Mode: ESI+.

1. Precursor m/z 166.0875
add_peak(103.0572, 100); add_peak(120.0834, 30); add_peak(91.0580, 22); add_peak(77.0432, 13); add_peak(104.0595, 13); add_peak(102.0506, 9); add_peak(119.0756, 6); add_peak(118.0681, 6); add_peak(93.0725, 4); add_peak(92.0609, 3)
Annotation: Tentative composition C9H12NO2+. Much of the strong signal is not assigned to this ion. tR 0.5 min.

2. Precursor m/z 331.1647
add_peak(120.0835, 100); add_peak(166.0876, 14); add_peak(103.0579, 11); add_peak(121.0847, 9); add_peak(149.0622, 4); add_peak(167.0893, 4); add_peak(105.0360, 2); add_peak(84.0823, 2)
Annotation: Tentative composition C16H24N2NaO4+. A better scan would help confirm this. Much of the strong signal is not assigned to this ion. tR 0.6 min.

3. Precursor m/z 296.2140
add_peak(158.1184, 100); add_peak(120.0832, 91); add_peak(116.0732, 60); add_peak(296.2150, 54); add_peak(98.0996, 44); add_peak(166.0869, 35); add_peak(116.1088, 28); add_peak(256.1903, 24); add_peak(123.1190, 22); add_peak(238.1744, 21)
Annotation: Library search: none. Formula: undetermined. tR 0.6 min.

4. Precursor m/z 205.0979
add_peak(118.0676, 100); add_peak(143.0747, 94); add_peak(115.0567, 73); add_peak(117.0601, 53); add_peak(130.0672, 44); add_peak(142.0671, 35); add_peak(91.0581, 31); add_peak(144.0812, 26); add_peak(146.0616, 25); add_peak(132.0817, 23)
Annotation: Tentative composition C11H13N2O2+. A better scan would help confirm this. Much of the strong signal is not assigned to this ion. tR 0.6 min.

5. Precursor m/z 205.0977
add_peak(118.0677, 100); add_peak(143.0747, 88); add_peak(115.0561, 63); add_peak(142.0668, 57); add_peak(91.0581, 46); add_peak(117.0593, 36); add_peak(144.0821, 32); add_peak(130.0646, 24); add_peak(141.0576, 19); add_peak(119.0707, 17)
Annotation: Tentative composition C11H13N2O2+. A better scan would help confirm this. Much of the strong signal is not assigned to this ion. tR 2.2 min.

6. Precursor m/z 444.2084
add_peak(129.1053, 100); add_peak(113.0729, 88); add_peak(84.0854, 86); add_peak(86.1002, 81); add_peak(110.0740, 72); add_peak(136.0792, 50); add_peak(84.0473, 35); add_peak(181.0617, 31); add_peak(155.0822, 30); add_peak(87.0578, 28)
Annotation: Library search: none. Formula: undetermined. tR 2.8 min.

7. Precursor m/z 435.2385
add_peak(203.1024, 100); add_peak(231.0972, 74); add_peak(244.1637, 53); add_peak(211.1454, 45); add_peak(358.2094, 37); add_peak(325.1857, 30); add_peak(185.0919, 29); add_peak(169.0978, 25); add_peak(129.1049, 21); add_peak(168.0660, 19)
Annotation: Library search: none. Formula: undetermined. tR 2.8 min.

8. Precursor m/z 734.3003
add_peak(734.3003, 100) "precursor"; add_peak(362.1370, 54); add_peak(244.1281, 35) "C10H18N3O4+"; add_peak(129.1040, 32); add_peak(226.1181, 15) "C10H16N3O3+"; add_peak(363.1400, 13); add_peak(585.2598, 11); add_peak(355.1563, 10); add_peak(337.1582, 10); add_peak(490.2380, 9)
Annotation: Ion C29H48N7O13S+, likely [M+H]+ of C29H47N7O13S; structure open. A better scan would help confirm this. Estimated probability 0.78. tR 2.9 min.

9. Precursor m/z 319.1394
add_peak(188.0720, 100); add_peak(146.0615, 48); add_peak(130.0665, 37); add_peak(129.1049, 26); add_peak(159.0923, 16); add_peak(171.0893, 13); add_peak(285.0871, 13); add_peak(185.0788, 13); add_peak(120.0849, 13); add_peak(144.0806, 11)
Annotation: Tentative composition C15H19N4O4+. This spectrum alone may not be enough to confirm it. tR 2.9 min.

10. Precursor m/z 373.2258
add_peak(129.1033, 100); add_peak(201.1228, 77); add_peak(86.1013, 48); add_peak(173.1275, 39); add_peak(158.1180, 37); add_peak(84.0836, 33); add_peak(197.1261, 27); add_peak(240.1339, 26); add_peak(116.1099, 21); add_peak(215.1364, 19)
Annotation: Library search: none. Formula: undetermined. Low-mass fragments fit 129.1033 C6H13N2O+. tR 2.9 min.

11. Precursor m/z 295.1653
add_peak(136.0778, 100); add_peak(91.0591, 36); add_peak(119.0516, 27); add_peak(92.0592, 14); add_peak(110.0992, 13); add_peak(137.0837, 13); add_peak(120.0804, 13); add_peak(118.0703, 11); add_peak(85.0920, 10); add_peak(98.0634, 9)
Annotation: The ion is C15H23N2O4+. Much of the strong signal is not assigned to this ion. tR 3.0 min.

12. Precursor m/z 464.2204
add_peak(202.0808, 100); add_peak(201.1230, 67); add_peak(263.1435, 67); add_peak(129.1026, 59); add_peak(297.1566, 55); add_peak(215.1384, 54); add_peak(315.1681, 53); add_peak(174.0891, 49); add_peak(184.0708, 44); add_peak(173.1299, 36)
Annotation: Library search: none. Tentative formulas, best first: C23H34N3O5S+ 0.12. tR 3.0 min.

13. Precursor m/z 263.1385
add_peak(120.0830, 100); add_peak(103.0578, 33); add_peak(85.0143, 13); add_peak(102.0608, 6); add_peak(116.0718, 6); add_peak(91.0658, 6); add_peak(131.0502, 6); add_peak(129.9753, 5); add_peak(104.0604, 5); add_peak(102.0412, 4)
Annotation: Ion C14H19N2O3+, likely [M+H]+ of C14H18N2O3; structure open. Much of the strong signal is not assigned to this ion. tR 3.0 min.

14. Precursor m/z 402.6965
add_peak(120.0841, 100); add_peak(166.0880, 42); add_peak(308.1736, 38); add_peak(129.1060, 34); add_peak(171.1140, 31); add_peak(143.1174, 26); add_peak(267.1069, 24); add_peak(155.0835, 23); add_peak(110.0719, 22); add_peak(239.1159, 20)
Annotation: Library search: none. Formula: undetermined. tR 3.1 min.

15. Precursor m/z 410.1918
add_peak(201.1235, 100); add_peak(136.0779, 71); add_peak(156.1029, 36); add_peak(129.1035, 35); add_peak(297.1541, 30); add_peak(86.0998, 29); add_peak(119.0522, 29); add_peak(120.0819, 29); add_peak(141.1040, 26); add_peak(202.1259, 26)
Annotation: Tentative composition C19H28N3O7+. tR 3.1 min.

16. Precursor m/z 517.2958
add_peak(186.0904, 100) "C12H12NO+"; add_peak(269.1259, 74); add_peak(287.1326, 69); add_peak(129.1045, 62); add_peak(197.1299, 44); add_peak(201.1215, 42); add_peak(340.1968, 35); add_peak(173.1316, 31) "C13H17+"; add_peak(368.1866, 30); add_peak(213.0901, 30) "C14H13O2+"
Annotation: Ion C22H41N6O8+, likely [M+H]+ of C22H40N6O8; structure open. A better scan would help confirm this. Estimated probability 0.82. tR 3.1 min.

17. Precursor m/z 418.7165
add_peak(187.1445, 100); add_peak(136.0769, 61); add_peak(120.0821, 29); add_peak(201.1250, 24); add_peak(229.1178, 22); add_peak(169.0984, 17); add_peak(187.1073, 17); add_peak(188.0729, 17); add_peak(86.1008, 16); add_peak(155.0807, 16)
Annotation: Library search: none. Formula: undetermined. tR 3.2 min.

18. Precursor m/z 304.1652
add_peak(132.0813, 100) "C9H10N+"; add_peak(159.0918, 65) "C10H11N2+"; add_peak(146.0626, 57); add_peak(170.0605, 31) "C11H8NO+"; add_peak(100.0252, 28); add_peak(120.0835, 27); add_peak(144.0813, 26) "C10H10N+"; add_peak(129.1037, 20); add_peak(117.0617, 18); add_peak(181.0612, 17) "C8H9N2O3+"
Annotation: [M+H]+ of C16H21N3O3; probably Val-trp, CC(C)C(N)C(=O)NC(Cc1c[nH]c2ccccc12)C(=O)O or a near isomer. Likely class: Carboxylic acids and derivatives. Estimated probability 0.75. tR 3.2 min.
Possible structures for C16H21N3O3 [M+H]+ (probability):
- tryptophylvaline, CC(C)C(NC(=O)C(N)Cc1c[nH]c2ccccc12)C(=O)O (0.15)
- 2-(2-aminopentanoylamino)-3-(1H-indol-3-yl)propanoic acid, CCCC(N)C(=O)NC(Cc1c[nH]c2ccccc12)C(=O)O (0.10)
- Val-trp, CC(C)C(N)C(=O)NC(Cc1c[nH]c2ccccc12)C(=O)O (0.08)
- other (0.67)

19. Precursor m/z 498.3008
add_peak(498.3000, 100) "precursor"; add_peak(399.2339, 40) "C17H31N6O5+ (loss of C5H9NO)"; add_peak(268.1392, 37) "C11H18N5O3+"; add_peak(136.0772, 36); add_peak(240.1460, 31) "C10H18N5O2+"; add_peak(129.1056, 28); add_peak(110.0724, 24); add_peak(86.0996, 21); add_peak(251.1123, 20); add_peak(286.1455, 16)
Annotation: Ion C22H40N7O6+, likely [M+H]+ of C22H39N7O6; structure open. A better scan would help confirm this. Estimated probability 0.88. tR 3.2 min.
Possible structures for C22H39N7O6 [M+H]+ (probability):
- CC(C)CC(NC(=O)C(CCCNC(=N)N)NC(=O)C1CCC(=O)N1)C(=O)NC(C(=O)O)C(C)C (in silico) (0.10)
- CCC(C)C(NC(=O)C(CCCNC(=N)N)NC(=O)C1CCC(=O)N1)C(=O)NC(C(=O)O)C(C)C (in silico) (0.04)
- other (0.86)

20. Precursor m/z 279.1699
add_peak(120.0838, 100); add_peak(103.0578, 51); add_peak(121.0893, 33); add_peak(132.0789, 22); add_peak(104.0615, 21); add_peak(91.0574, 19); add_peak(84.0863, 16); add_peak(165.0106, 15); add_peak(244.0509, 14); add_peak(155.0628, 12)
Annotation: The ion is C15H23N2O3+. Much of the strong signal is not assigned to this ion. tR 3.2 min.

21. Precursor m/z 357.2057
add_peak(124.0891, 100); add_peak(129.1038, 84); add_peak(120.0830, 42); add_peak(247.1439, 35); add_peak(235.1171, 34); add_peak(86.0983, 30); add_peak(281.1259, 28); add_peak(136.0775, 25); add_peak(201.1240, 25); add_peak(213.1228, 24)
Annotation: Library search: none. Formula: undetermined. tR 3.3 min.

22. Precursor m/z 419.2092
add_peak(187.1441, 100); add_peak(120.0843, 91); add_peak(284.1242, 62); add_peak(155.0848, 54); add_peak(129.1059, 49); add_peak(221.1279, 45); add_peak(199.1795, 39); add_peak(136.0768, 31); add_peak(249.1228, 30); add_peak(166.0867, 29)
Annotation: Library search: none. Formula: undetermined. Low-mass fragments fit 136.0768 C8H10NO+. Often a marker: 136.0768 (tyrosine immonium); isomers are possible. tR 3.3 min.

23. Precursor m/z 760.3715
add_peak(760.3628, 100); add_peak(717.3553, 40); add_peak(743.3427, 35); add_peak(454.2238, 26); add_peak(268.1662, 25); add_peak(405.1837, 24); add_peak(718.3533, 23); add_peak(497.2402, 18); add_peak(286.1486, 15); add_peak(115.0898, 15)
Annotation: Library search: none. Formula: undetermined. Neutral losses: NH3 to 743.3427. tR 3.3 min.

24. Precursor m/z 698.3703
add_peak(252.1342, 100) "C12H18N3O3+"; add_peak(155.0835, 69); add_peak(244.0930, 61); add_peak(698.3680, 61) "precursor"; add_peak(357.1783, 55); add_peak(216.1005, 48); add_peak(215.1370, 37); add_peak(351.2031, 36); add_peak(438.2357, 33); add_peak(323.2078, 30)
Annotation: Tentative composition C31H52N7O11+. A better scan would help confirm this. Estimated probability 0.74. tR 3.3 min.

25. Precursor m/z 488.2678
add_peak(244.0915, 100) "C9H14N3O5+"; add_peak(245.0763, 91) "C9H13N2O6+"; add_peak(201.1255, 79); add_peak(243.1328, 75) "C11H19N2O4+"; add_peak(217.0822, 55) "C8H13N2O5+"; add_peak(229.1510, 50); add_peak(245.1841, 46); add_peak(216.1007, 45) "C13H14NO2+"; add_peak(143.1207, 41); add_peak(129.1038, 40)
Annotation: Ion C21H38N5O8+, likely [M+H]+ of C21H37N5O8; structure open. Estimated probability 0.85. tR 3.4 min.

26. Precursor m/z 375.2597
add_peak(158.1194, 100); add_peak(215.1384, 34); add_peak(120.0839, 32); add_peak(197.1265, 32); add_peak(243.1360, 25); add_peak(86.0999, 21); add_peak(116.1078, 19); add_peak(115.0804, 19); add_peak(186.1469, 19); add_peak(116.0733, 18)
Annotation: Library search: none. Formula: undetermined. Low-mass fragments fit 116.1078 C6H14NO+. tR 3.4 min.

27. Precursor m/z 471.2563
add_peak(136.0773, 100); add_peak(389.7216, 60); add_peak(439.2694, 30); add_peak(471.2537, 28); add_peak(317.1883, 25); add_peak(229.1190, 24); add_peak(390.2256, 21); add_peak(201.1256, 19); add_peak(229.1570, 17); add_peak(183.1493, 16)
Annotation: Tentative composition C20H35N6O7+. This spectrum alone may not be enough to confirm it. tR 3.4 min.

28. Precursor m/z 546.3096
add_peak(173.0932, 100) "C7H13N2O3+"; add_peak(302.1323, 55); add_peak(215.1405, 42) "C10H19N2O3+"; add_peak(145.0975, 33) "C6H13N2O2+"; add_peak(201.1227, 31) "C9H17N2O3+"; add_peak(245.1847, 20) "C12H25N2O3+"; add_peak(243.1315, 19); add_peak(110.0729, 17); add_peak(197.1282, 16) "C10H17N2O2+"; add_peak(201.0840, 13)
Annotation: Tentative composition C24H44N5O9+. Estimated probability 0.65. tR 3.5 min.

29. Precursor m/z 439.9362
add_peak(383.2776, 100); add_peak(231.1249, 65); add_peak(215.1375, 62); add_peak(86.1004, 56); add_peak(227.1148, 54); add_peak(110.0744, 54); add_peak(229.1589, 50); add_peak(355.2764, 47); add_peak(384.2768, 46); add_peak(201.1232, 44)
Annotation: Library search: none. Formula: undetermined. tR 3.5 min.

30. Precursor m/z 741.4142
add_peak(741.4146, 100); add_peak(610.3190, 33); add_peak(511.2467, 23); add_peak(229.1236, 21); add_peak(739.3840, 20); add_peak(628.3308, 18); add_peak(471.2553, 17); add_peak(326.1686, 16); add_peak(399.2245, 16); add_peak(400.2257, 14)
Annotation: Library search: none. Formula: undetermined. tR 3.5 min.

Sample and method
Organism: Homo sapiens
MS platform: maXis
This injection: extract: ethyl acetate and methanol; clinical group: cystic fibrosis; method: Bruker maXis Impact II, C18 reversed-phase LC-MS/MS; material: sputum
Project: Longitudinal CF Sputum Samples
Accession: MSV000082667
